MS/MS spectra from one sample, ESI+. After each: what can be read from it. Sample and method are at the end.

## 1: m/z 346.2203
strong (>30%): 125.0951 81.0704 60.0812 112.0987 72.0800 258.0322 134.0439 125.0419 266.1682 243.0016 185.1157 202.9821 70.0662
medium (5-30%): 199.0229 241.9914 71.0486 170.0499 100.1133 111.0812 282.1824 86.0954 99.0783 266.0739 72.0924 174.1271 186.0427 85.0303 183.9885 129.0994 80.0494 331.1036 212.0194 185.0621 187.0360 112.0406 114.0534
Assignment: Fragments with one fitting formula: 111.0812 C7H11O+, 86.0954 C5H12N+, 81.0704 C6H9+, 80.0494 C5H6N+, 72.0800 C4H10N+, 70.0662 C4H8N+, 60.0812 C3H10N+. Often a marker: 86.0954 (leucine or isoleucine immonium), 70.0662 (proline immonium); isomers are possible. Ranked ion formulas (unconfirmed): C17H32NO6+ (score 0.10, explains 53%). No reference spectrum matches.

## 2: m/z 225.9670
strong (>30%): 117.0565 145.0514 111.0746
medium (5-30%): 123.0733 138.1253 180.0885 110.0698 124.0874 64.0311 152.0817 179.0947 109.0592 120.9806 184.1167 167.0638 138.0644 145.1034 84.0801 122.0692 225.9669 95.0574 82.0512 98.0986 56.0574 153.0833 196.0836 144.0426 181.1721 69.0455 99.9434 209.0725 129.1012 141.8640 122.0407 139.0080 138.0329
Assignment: No confident formula. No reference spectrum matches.

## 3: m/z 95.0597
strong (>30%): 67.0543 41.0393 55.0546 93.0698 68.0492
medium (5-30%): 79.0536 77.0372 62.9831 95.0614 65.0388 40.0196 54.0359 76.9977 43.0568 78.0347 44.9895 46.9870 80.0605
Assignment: Ion formula probably C5H7N2+. This spectrum alone may not be enough to confirm it.

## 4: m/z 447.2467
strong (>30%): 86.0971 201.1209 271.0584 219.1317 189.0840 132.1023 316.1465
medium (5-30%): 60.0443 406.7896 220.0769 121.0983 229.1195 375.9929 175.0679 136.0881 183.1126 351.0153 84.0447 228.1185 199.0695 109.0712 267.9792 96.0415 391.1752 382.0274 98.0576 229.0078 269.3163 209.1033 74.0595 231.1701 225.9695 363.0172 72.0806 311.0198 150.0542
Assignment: Fragments with one fitting formula: 132.1023 C6H14NO2+, 86.0971 C5H12N+, 84.0447 C4H6NO+, 74.0595 C3H8NO+, 72.0806 C4H10N+, 60.0443 C2H6NO+. Often a marker: 86.0971 (leucine or isoleucine immonium), 84.0447 (glutamate or glutamine fragment); isomers are possible. No confident formula. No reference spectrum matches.

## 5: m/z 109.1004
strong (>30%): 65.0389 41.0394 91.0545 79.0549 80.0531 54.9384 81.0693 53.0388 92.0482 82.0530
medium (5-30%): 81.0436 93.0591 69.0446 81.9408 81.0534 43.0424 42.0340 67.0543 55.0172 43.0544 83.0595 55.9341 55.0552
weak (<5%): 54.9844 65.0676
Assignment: Ion formula probably C8H13+. This spectrum alone may not be enough to confirm it. Some main peaks are unassigned, so the spectrum may be mixed.

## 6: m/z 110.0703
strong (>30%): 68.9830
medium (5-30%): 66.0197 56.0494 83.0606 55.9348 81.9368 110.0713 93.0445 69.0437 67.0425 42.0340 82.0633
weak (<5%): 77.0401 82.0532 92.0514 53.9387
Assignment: Mass differences fit NH3 to 93.0445. Fragments with one fitting formula: 93.0445 C5H5N2+, 83.0606 C4H7N2+, 69.0437 C3H5N2+, 56.0494 C3H6N+, 42.0340 C2H4N+. No confident formula. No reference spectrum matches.

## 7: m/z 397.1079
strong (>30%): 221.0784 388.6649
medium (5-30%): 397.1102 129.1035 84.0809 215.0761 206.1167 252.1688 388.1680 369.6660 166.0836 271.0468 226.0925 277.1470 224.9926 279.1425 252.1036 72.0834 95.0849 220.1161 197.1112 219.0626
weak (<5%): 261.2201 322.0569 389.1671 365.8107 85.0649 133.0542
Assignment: Fragments with one fitting formula: 95.0849 C7H11+, 84.0809 C5H10N+. Often a marker: 84.0809 (lysine or pipecolate immonium); isomers are possible. No confident formula. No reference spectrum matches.

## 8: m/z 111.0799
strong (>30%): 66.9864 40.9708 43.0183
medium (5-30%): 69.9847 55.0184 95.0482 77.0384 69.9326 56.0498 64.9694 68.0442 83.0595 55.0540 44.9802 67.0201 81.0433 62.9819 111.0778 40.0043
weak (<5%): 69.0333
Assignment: Mass differences fit C5H8 to 43.0183. Fragments with one fitting formula: 56.0498 C3H6N+, 55.0540 C4H7+, 55.0184 C3H3O+, 43.0183 C2H3O+. No confident formula. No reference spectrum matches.

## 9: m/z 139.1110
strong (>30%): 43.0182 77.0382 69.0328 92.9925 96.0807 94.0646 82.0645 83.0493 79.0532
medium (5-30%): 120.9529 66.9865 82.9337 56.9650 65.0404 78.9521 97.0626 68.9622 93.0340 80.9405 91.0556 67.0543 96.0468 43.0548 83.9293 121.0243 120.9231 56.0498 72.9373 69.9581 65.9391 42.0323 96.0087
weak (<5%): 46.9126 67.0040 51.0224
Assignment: Ion formula probably C9H15O+. Some main peaks are unassigned, so the spectrum may be mixed.

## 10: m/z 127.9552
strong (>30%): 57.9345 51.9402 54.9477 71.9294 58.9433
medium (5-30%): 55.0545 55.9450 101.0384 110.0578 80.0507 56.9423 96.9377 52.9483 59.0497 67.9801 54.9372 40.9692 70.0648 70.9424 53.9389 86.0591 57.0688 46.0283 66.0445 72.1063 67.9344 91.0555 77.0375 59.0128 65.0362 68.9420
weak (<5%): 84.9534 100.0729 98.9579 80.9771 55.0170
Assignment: No confident formula. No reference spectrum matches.

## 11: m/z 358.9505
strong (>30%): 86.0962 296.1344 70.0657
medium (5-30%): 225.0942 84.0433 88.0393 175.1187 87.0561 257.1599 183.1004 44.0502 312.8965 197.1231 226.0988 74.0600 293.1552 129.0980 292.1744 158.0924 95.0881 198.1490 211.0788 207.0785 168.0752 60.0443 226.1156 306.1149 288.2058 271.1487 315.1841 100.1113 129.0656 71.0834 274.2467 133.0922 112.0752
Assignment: Fragments with one fitting formula: 100.1113 C6H14N+, 88.0393 C3H6NO2+, 87.0561 C3H7N2O+, 86.0962 C5H12N+, 74.0600 C3H8NO+, 70.0657 C4H8N+, 60.0443 C2H6NO+, 44.0502 C2H6N+. Often a marker: 86.0962 (leucine or isoleucine immonium), 70.0657 (proline immonium); isomers are possible. No confident formula. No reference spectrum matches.

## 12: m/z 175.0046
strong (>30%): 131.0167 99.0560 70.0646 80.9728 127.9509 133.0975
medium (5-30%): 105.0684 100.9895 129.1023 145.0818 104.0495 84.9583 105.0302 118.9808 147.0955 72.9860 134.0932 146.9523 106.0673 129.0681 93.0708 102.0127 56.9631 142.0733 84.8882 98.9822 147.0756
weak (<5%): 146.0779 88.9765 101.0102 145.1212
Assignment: No confident formula. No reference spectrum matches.

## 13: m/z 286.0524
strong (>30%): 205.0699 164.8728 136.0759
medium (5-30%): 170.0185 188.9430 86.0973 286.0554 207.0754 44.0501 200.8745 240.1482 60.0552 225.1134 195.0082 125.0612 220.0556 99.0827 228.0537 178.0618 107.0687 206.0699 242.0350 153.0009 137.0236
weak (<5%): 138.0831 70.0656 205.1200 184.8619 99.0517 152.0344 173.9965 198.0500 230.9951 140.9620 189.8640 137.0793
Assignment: Fragments with one fitting formula: 44.0501 C2H6N+. No confident formula. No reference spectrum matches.

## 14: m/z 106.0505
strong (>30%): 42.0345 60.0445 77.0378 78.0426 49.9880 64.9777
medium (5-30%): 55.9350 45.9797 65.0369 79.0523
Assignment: Ion C3H8NO3+, likely [M+H]+ of C3H7NO3; structure open. Some main peaks are unassigned, so the spectrum may be mixed.

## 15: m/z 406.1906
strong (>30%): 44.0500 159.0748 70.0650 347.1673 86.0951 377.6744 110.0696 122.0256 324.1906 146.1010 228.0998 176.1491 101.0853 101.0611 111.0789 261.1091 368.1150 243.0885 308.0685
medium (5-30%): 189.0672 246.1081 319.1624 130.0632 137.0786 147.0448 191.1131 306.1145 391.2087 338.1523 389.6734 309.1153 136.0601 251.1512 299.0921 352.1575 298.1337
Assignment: Mass differences fit 3 H2O to 352.1575. Fragments with one fitting formula: 86.0951 C5H12N+, 70.0650 C4H8N+, 44.0500 C2H6N+. Often a marker: 86.0951 (leucine or isoleucine immonium), 70.0650 (proline immonium); isomers are possible. No confident formula. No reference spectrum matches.

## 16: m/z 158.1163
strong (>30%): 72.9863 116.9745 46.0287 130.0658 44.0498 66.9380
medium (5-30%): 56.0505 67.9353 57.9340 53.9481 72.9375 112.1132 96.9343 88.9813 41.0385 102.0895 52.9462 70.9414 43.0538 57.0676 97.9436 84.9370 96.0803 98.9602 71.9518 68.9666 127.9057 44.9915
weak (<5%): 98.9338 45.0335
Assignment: Fragments with one fitting formula: 96.0803 C6H10N+, 44.0498 C2H6N+, 43.0538 C3H7+, 41.0385 C3H5+. No confident formula. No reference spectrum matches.

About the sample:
Sample origin: Homo sapiens
Instrument: 6545 Q-TOF LC/MS
Project: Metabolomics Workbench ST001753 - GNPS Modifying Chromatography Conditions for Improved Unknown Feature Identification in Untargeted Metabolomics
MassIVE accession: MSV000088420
